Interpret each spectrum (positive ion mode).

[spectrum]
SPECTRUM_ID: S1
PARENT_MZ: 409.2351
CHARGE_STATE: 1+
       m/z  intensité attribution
   81.0702       0.16    C6H9+
   91.8873       0.17
   93.0699       0.11    C7H9+
  105.0700       0.16    C8H9+
  107.0857       0.17   C8H11+
  109.1015       0.12   C8H13+
  119.0859       0.11   C9H11+
  121.1016       0.11   C9H13+
  135.0810       0.12  C9H11O+
  135.1171       0.12  C10H15+
  149.1331       0.11  C11H17+
  159.1176       0.10  C12H15+
  171.1166       0.12  C13H15+
  189.1279       0.13 C13H17O+
  355.2639       1.00
  356.2668       0.41
  373.2736       0.22
  409.2345       0.59 C21H38KO5+ precursor
-> Likely formula C21H38O5 ([M+K]+, ion C21H38KO5+). This ion alone may not settle the call. Estimated probability 0.81. Eluted at 4.4 min.

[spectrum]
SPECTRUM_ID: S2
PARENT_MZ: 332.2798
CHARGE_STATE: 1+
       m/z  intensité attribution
   55.0547       0.10    C4H7+
   67.0547       0.23    C5H7+
   69.0702       0.21    C5H9+
   81.0338       0.15   C5H5O+
   81.0701       0.27    C6H9+
   83.0858       0.11   C6H11+
   93.0700       0.12    C7H9+
   95.0857       0.28   C7H11+
  109.1015       0.54   C8H13+
  121.1015       0.11   C9H13+
  133.1015       0.09  C10H13+
  135.1173       0.09  C10H15+
  137.0964       0.11  C9H13O+
  155.1069       0.97 C9H15O2+
  156.1098       0.08
  173.1177       1.00 C9H17O3+
  174.1212       0.14
  279.2321       0.14 C18H31O2+
-> Likely formula C18H34O4 ([M+NH4]+, ion C18H38NO4+). Class: Fatty Acyls. Estimated probability 0.84. Eluted at 4.5 min.

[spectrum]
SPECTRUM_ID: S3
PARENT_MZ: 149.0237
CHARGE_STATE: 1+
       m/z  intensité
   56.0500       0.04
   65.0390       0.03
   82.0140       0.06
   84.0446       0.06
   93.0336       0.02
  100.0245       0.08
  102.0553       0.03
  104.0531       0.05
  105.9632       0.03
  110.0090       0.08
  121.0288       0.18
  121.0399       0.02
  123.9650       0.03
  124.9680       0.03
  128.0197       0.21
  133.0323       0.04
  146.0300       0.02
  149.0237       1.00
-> Best ion formula, uncertain: C8H5O3+. This spectrum alone may not be enough to confirm it. Eluted at 4.4 min.

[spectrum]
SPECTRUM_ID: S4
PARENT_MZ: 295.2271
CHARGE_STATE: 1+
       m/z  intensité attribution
   67.0546       0.27    C5H7+
   69.0703       0.20    C5H9+
   71.0859       0.22   C5H11+
   81.0702       0.34    C6H9+
   83.0857       0.17   C6H11+
   90.9768       1.00
   93.0700       0.24    C7H9+
   95.0857       0.29   C7H11+
   97.1014       0.13   C7H13+
   99.0807       0.13  C6H11O+
  107.0858       0.17   C8H11+
  109.1013       0.19   C8H13+
  121.1015       0.20   C9H13+
  135.1174       0.16  C10H15+
  151.1121       0.16 C10H15O+
  158.9642       0.35
  277.2165       0.47 C18H29O2+
  295.2272       0.55 C18H31O3+ precursor
-> Ion formula C18H31O3+; adduct and structure open. Estimated probability 1.00. Eluted at 4.4 min.

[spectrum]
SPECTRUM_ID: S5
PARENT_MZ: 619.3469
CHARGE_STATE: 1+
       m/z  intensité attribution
  148.0737       0.22 C7H11NNaO+
  149.0768       0.02
  180.1022       0.01
  184.0738       0.03
  202.0845       0.90 C10H13NNaO2+
  203.0879       0.11
  283.1784       0.01
  313.1520       0.02
  314.1560       0.02
  315.1682       1.00
  316.1718       0.22
  317.1743       0.02
  327.1684       0.20
  328.1718       0.04
-> [M+Na]+ of C33H48N4O6, probably Stercobilinogen, CCC1C(=O)NC(Cc2[nH]c(Cc3[nH]c(CC4NC(=O)C(C)C4CC)c(C)c3CCC(=O)O)c(CCC(=O)O)c2C)C1C. Estimated probability 0.77. Eluted at 4.5 min.
Chance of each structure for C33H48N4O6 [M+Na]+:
- Stercobilinogen, CCC1C(=O)NC(Cc2[nH]c(Cc3[nH]c(CC4NC(=O)C(C)C4CC)c(C)c3CCC(=O)O)c(CCC(=O)O)c2C)C1C (0.77)
- something else (0.23)

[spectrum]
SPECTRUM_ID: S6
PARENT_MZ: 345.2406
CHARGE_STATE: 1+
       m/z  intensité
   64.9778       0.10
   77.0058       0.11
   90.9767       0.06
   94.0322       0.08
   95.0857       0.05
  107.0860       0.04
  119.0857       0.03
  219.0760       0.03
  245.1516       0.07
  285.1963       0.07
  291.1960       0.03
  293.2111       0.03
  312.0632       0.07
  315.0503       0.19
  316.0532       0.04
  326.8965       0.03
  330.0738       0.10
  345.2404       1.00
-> Low-mass fragments fit 119.0857 C9H11+, 107.0860 C8H11+, 95.0857 C7H11+. Eluted at 4.4 min.

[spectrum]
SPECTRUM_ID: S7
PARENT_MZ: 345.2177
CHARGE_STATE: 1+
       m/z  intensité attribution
   64.9779       0.17
   77.0059       0.14
   90.9768       0.19
   94.0323       0.13
   95.0856       0.17   C7H11+
  109.1012       0.08   C8H13+
  146.0605       0.23  C9H8NO+
  147.0558       0.26 C8H7N2O+
  206.0690       0.17 C10H10N2O3+•
  207.0769       0.08 C10H11N2O3+
  219.0773       0.13 C11H11N2O3+
  245.1518       0.13
  275.2004       0.09 C18H27O2+
  284.2011       0.22 C19H26NO+
  285.1959       0.84 C18H25N2O+
  286.2005       0.28
  293.2116       0.09
  345.2182       1.00 C20H29N2O3+ precursor
-> Best ion formula, uncertain: C20H29N2O3+. This scan alone may not settle the call. Estimated probability 0.69. Eluted at 4.4 min.

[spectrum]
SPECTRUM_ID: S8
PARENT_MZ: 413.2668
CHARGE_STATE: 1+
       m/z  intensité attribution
   64.9779       0.74
   67.0547       0.43    C5H7+
   69.0704       0.25    C5H9+
   81.0702       0.68    C6H9+
   91.8870       0.46
   91.8895       0.25
   95.0858       0.58   C7H11+
  107.0859       0.39   C8H11+
  109.1014       0.43   C8H13+
  119.0860       0.26   C9H11+
  121.1015       0.43   C9H13+
  135.1173       0.46  C10H15+
  159.1171       0.30  C12H15+
  161.1325       0.33  C12H17+
  251.2008       0.25 C16H27O2+
  294.2432       0.74
  295.2466       0.27
  413.2652       1.00 C24H38NaO4+ precursor
-> Best ion formula, uncertain: C24H38NaO4+. Estimated probability 0.66. Eluted at 4.5 min.
Chance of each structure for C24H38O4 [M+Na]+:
- 3a,7k-chenodeoxy-cholic-acid, CC(CCC(=O)O)C1CCC2C3C(=O)CC4CC(O)CCC4(C)C3CCC12C (0.10)
- something else (0.90)

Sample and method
Acquired on: maXis II
Run type: standard
Project: Foodomics - Workshop Dataset
Tags: Foodomics
